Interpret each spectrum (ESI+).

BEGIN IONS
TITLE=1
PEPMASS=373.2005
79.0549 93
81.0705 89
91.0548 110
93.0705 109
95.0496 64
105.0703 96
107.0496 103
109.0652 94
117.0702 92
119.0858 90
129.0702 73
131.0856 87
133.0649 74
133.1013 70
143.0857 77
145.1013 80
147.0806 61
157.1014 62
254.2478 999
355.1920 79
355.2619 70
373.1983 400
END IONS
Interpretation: The ion is C22H29O5+. Much of the strong signal is not assigned to this ion. Retention 9.4 min.

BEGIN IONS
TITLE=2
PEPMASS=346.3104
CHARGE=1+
91.0548 454 C7H7+
119.0858 23 C9H11+
127.1120 24 C8H15O+
155.1431 25 C10H19O+
223.1483 41
254.2478 321 C16H32NO+ loss of C7H8
265.1589 45
269.1536 24
283.1690 70
293.1534 58
310.3102 35
311.1642 26
346.3131 999 precursor
END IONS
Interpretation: Tentatively CC(=O)CCCCCCCCCCCC[N+](C)(C)Cc1ccccc1 or a related isomer (C23H40NO, [M]+). Confidence 0.61. Retention 9.4 min.
Possible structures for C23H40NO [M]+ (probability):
CC(=O)CCCCCCCCCCCC[N+](C)(C)Cc1ccccc1, p=0.61
none of these, p=0.39

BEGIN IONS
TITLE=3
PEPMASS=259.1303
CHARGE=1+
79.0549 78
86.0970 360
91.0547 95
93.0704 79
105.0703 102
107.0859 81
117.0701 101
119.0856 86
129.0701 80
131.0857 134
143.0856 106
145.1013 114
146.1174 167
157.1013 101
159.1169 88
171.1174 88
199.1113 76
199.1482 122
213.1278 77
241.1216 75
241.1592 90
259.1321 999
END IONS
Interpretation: Fragments with one fitting formula: 159.1169 C12H15+, 146.1174 C7H16NO2+, 145.1013 C11H13+, 131.0857 C10H11+, 119.0856 C9H11+, 117.0701 C9H9+, 107.0859 C8H11+, 105.0703 C8H9+, 93.0704 C7H9+, 91.0547 C7H7+, 86.0970 C5H12N+, 79.0549 C6H7+. Possible markers: 91.0547 (benzyl or tropylium), 86.0970 (leucine or isoleucine immonium). No formula scored well. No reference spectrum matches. Retention 9.5 min.

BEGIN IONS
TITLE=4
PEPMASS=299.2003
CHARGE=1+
81.0705 139 C6H9+
91.0548 175 C7H7+
93.0704 151 C7H9+
95.0860 148 C7H11+
105.0703 156 C8H9+
117.0702 160 C9H9+
119.0858 155 C9H11+
129.0700 217 C10H9+
131.0857 195 C10H11+
133.1013 140 C10H13+
143.0856 227 C11H11+
145.1012 160 C11H13+
157.1013 233 C12H13+
159.0207 141
169.1012 160 C13H13+
171.1168 235 C13H15+
183.1169 158 C14H15+
185.1325 191 C14H17+
197.1326 166 C15H17+
263.1790 150 C20H23+ loss of 2 H2O
281.1887 275
299.2002 999 precursor
END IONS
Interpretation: The ion is C20H27O2+. Confidence 1.00. Retention 9.5 min.

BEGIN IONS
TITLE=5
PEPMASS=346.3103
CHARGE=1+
81.0704 66 C6H9+
91.0548 999 C7H7+
95.0861 44 C7H11+
119.0859 73 C9H11+
127.1120 110 C8H15O+
155.1431 84 C10H19O+
211.2098 58
223.1528 52
254.2250 70
254.2543 573
265.1659 70
283.1776 106
293.1626 94
END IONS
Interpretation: Ion C23H40NO+, likely [M]+ of C23H40NO; structure open. Likely class: Benzene and substituted derivatives. Confidence 0.83. Retention 9.5 min.
Possible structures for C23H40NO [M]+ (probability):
CC(=O)CCCCCCCCCCCC[N+](C)(C)Cc1ccccc1, p=0.06
CCCCCCCCCCCC(=O)CC[N+](C)(C)Cc1ccccc1 (in silico), p=0.04
CCCCCCCCC(=O)CCCCC[N+](C)(C)Cc1ccccc1 (in silico), p=0.03
none of these, p=0.87

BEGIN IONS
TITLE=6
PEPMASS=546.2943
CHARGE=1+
81.0705 104 C6H9+
85.1018 83 C6H13+
95.0861 172 C7H11+
97.1017 65 C7H13+
109.1016 104 C8H13+
111.1173 52 C8H15+
123.1171 61 C9H15+
211.2057 245 C14H27O+
229.2161 59 C14H29O2+
285.2424 999 C17H33O3+
303.2530 120 C17H35O4+
END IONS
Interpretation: Tentatively the lipid SQMG 14:0 (C23H44O11S, [M+NH4]+). Confidence 0.67. Retention 9.6 min.

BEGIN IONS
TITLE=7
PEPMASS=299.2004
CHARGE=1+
79.0549 244 C6H7+
81.0705 260 C6H9+
91.0547 302 C7H7+
93.0704 319 C7H9+
95.0860 363 C7H11+
105.0703 256 C8H9+
117.0701 290 C9H9+
119.0858 273 C9H11+
129.0700 369 C10H9+
131.0857 269 C10H11+
133.1013 218 C10H13+
143.0856 361 C11H11+
145.1012 211 C11H13+
155.0855 191 C12H11+
157.1013 298 C12H13+
169.1012 219 C13H13+
171.1168 323 C13H15+
183.1169 179 C14H15+
185.1325 200 C14H17+
281.1891 230
281.2669 478
299.1998 999 precursor
END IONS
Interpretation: The ion is C20H27O2+. Confidence 1.00. Retention 9.8 min.

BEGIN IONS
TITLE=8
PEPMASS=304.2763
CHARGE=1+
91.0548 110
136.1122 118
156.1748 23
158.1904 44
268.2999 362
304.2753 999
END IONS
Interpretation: Precursor loses HCl to 268.2999. Fragments with one fitting formula: 158.1904 C10H24N+, 156.1748 C10H22N+, 136.1122 C9H14N+, 91.0548 C7H7+. Possible markers: 91.0548 (benzyl or tropylium). Formula candidates: C18H39ClN+ 0.12. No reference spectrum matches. Retention 9.9 min.

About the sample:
Organism listed for the study: Lingulodinium
Mass spectrometer: Q Exactive
Sample: method: positive mode; setting: coastal pier, red tide bloom; material: seawater dissolved organic matter (PPL extracted)
Project: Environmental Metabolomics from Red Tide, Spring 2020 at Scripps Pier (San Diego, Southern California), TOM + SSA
